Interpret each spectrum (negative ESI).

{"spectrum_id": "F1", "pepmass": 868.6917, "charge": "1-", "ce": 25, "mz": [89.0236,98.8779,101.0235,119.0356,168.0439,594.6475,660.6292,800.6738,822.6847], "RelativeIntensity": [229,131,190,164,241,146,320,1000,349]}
Best ion formula, uncertain: C50H94NO10-. RT 829 s.

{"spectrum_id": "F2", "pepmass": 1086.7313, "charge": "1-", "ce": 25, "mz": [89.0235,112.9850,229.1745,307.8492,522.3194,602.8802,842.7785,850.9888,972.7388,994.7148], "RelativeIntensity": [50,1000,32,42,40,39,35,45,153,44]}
Composition C56H105NNaO17-; not identified further. This ion alone may not settle the call. RT 829 s.

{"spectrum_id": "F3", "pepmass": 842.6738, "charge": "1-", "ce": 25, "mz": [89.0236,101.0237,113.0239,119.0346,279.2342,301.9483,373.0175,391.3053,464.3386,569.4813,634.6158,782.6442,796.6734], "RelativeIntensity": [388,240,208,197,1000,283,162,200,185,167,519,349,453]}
Composition C48H92NO10-; not identified further. RT 829 s.

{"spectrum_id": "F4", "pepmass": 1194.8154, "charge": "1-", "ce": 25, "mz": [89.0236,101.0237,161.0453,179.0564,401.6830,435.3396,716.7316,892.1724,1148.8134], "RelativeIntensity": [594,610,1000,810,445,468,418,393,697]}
Composition C62H116NO20-; not identified further. This scan alone may not settle the call. RT 832 s.

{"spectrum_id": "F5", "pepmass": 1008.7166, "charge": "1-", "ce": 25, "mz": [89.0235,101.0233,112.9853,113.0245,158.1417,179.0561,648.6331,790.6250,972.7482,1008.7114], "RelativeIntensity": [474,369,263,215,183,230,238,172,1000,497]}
Best ion formula, uncertain: C54H103ClNO13-. RT 828 s.

{"spectrum_id": "F6", "pepmass": 825.6916, "charge": "1-", "ce": 25, "mz": [78.9582,168.0429,825.6890], "RelativeIntensity": [137,447,1000], "annotation": ["","C4H11NO4P-","precursor"]}
Best ion formula, uncertain: C48H94N2O6P-. This scan alone may not settle the call. Confidence 0.70. RT 830 s.

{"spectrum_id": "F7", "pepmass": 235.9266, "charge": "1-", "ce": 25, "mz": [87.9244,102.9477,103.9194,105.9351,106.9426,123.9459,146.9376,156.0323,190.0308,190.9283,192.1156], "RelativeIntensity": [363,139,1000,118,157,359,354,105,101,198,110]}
Likely inorganic or metal-containing ion. Confidence 0.80. RT 828 s.

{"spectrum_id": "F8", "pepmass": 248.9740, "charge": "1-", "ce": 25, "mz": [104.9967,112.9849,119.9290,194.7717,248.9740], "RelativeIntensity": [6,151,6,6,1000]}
Likely inorganic or metal-containing ion. Confidence 0.65. RT 836 s.

{"spectrum_id": "F9", "pepmass": 854.6680, "charge": "1-", "ce": 25, "mz": [168.0430,253.2176,255.2343,281.2496,283.2653,363.3293,365.3437,393.3780,854.6655], "RelativeIntensity": [49,178,47,1000,38,60,307,48,205], "annotation": ["C4H11NO4P-","C16H29O2-","C16H31O2-","C18H33O2-","","","C24H45O2-","","precursor"]}
Ion C49H93NO8P-, likely [M-H]- of C49H94NO8P; structure open. Likely class: Glycerophospholipids. Confidence 0.97. RT 831 s.
Candidates for C49H94NO8P [M-H]-, with the chance of each: CCCCCCCCC=CCCCCCCCCCCCCCC(=O)OCC(COP(=O)(O)OCCN(C)C)OC(=O)CCCCCCCC=CCCCCCCCC 8% | CCCCCCC=CCCCCCCCCCC(=O)OCC(COP(=O)(O)OCCN(C)C)OC(=O)CCCCCCCCCCCCCC=CCCCCCCCC 7% | something else 85%

{"spectrum_id": "F10", "pepmass": 859.6942, "charge": "1-", "ce": 25, "mz": [78.9581,168.0429,799.6729], "RelativeIntensity": [53,221,1000], "annotation": ["","C4H11NO4P-","C46H92N2O6P-"]}
Ion C48H96N2O8P-, likely [M+HCOO]- of C47H95N2O6P; structure open. Confidence 0.90. RT 834 s.

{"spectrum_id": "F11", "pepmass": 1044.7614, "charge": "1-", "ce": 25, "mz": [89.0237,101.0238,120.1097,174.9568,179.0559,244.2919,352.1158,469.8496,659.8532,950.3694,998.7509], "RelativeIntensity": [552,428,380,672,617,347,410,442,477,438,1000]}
Best ion formula, uncertain: C57H106NO15-. RT 832 s.

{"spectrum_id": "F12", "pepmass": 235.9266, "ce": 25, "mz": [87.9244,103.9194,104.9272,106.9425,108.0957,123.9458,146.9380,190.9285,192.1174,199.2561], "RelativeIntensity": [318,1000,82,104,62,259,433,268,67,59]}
Likely inorganic or metal-containing ion. Confidence 0.80. RT 835 s.

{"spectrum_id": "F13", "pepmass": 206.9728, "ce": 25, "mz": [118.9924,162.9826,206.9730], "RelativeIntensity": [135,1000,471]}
Likely inorganic or metal-containing ion. Confidence 0.80. RT 833 s.

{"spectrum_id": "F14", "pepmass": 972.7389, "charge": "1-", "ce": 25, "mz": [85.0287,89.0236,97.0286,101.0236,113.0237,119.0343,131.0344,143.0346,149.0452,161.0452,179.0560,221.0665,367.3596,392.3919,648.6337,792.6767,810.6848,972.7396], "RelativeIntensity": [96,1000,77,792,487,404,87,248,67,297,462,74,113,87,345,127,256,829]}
Composition C54H102NO13-; not identified further. RT 829 s.

{"spectrum_id": "F15", "pepmass": 632.6018, "charge": "1-", "ce": 25, "mz": [189.9871,235.2069,261.2230,378.3761,412.1756,602.5928,632.6007], "RelativeIntensity": [112,135,111,482,116,149,1000], "annotation": ["","C16H27O-","C18H29O-","C25H48NO-","","","precursor"]}
Likely the lipid Cer 41:2;O2 (C41H79NO3, [M-H]-). Confidence 0.82. RT 830 s.

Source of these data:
Source: Homo sapiens
Mass spectrometer: ABI Sciex 6600 TripleTOF
Material: Cultured cells
Strain: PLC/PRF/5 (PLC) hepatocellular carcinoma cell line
Genotype: wild type
This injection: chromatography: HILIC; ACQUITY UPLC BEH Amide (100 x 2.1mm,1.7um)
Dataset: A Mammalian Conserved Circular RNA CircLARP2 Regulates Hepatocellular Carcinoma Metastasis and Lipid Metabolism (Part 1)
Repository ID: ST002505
